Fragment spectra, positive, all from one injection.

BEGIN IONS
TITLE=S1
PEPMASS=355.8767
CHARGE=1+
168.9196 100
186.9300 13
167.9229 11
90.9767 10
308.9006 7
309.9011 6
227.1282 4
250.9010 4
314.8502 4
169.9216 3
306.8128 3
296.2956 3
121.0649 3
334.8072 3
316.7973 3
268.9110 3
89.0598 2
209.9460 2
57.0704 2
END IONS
Reads as inorganic or metal-containing ion. RT 8.2 min.

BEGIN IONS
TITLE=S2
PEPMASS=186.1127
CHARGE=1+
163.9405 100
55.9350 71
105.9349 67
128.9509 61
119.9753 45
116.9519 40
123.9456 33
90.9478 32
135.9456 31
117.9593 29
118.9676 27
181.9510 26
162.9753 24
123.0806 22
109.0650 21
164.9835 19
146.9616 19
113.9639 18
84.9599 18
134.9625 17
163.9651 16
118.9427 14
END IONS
C9H16NO3+; most likely C9H12O3 as [M+NH4]+. No structure assigned. Some main peaks are unassigned, so the spectrum may be mixed. RT 8.7 min.

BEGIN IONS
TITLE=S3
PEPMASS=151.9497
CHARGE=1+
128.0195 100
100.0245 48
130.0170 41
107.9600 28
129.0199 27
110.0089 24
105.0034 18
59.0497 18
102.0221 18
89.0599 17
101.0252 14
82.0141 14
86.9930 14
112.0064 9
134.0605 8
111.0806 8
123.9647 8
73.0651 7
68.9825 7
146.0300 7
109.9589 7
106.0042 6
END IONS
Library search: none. Formula: undetermined. Losses from the precursor: CO2 to 107.9600. RT 8.7 min.

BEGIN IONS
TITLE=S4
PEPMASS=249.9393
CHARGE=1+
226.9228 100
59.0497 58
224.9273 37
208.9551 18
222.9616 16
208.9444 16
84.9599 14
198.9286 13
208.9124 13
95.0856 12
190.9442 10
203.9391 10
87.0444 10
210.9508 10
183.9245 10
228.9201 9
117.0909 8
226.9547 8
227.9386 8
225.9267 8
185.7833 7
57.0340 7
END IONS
Reads as inorganic or metal-containing ion. RT 8.8 min.

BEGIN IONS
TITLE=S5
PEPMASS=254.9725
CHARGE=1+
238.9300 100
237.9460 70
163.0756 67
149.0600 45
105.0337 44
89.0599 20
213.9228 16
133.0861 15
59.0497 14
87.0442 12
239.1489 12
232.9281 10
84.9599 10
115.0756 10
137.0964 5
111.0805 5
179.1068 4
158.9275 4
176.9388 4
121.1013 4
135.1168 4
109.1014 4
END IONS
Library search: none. Formula: undetermined. Losses from the precursor: NH3 to 237.9460. RT 9.0 min.

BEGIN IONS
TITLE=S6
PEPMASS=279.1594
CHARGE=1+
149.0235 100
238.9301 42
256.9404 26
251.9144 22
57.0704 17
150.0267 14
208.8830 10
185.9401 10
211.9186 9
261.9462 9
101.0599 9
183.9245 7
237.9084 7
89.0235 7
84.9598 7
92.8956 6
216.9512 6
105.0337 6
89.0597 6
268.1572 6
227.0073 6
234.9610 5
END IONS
C16H23O4+; most likely C16H22O4 as [M+H]+. No structure assigned. Class: Benzene and substituted derivatives. RT 9.2 min.
Peak formulas, by exact mass: 149.0235: C8H5O3+; 105.0337: C7H5O+; 101.0599: C5H9O2+; 89.0235: C3H5O3+; 57.0704: C4H9+
Possible structures for C16H22O4 [M+H]+ (probability): Dibutyl phthalate, CCCCOC(=O)c1ccccc1C(=O)OCCCC, p=30%; Diisobutyl phthalate, CC(C)COC(=O)c1ccccc1C(=O)OCC(C)C, p=7%; Octyl hydrogen phthalate, CCCCCCCCOC(=O)c1ccccc1C(=O)O, p=4%; 2-Methyl butyl propyl phthalate, CCCOC(=O)c1ccccc1C(=O)OCC(C)CC, p=4%; something else, p=55%

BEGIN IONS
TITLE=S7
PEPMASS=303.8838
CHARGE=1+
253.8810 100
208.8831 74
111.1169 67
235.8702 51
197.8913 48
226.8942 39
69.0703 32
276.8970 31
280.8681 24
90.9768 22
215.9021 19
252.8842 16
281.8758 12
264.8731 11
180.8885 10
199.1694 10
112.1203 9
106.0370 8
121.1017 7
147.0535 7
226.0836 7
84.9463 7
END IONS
Reads as inorganic or metal-containing ion. RT 9.2 min.

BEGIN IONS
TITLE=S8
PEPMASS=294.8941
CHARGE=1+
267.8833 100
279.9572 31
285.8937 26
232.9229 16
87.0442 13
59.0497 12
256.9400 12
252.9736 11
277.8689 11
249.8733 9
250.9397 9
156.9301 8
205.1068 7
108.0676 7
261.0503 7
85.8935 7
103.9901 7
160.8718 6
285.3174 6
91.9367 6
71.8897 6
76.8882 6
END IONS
Reads as inorganic or metal-containing ion. RT 9.4 min.

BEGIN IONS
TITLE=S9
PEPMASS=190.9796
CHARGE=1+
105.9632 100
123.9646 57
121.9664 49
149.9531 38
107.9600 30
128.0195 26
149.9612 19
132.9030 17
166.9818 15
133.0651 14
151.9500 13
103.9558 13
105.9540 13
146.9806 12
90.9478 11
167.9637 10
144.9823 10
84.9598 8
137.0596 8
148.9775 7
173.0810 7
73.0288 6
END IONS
Reads as inorganic or metal-containing ion. RT 9.6 min.

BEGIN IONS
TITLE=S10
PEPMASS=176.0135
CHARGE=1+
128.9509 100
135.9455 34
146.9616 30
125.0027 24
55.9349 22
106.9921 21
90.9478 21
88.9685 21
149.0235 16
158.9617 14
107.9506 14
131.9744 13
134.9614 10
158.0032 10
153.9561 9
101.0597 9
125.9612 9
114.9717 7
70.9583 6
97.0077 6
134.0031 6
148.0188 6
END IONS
Reads as inorganic or metal-containing ion. RT 9.7 min.

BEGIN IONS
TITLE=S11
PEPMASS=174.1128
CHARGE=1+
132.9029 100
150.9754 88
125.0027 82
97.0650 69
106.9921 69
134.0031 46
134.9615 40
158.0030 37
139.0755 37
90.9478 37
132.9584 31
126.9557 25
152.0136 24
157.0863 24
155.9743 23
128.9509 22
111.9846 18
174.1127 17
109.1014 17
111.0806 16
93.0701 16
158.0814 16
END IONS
C8H16NO3+; most likely C8H12O3 as [M+NH4]+. No structure assigned. Some main peaks are unassigned, so the spectrum may be mixed. RT 9.8 min.

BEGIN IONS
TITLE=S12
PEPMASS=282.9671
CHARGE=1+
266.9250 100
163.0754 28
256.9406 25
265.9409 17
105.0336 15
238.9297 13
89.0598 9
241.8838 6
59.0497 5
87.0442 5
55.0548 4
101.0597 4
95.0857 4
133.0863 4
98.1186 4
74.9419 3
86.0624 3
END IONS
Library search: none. Formula: undetermined. Losses from the precursor: NH3 to 265.9409. RT 10.0 min.

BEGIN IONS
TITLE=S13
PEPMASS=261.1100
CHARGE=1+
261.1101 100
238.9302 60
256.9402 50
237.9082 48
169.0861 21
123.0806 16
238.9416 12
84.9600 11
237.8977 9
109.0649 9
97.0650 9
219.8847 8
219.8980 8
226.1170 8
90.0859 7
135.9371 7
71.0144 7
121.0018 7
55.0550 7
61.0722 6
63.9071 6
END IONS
Best ion formula, uncertain: C13H18NaO4+. Another ion of the same compound would help confirm this. Some main peaks are unassigned, so the spectrum may be mixed. RT 10.0 min.

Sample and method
MS platform: Q Exactive
Method: C18 positive mode DDA Q Exactive
Run type: blank
Project: Maternal Infant Mouse Antibiotics
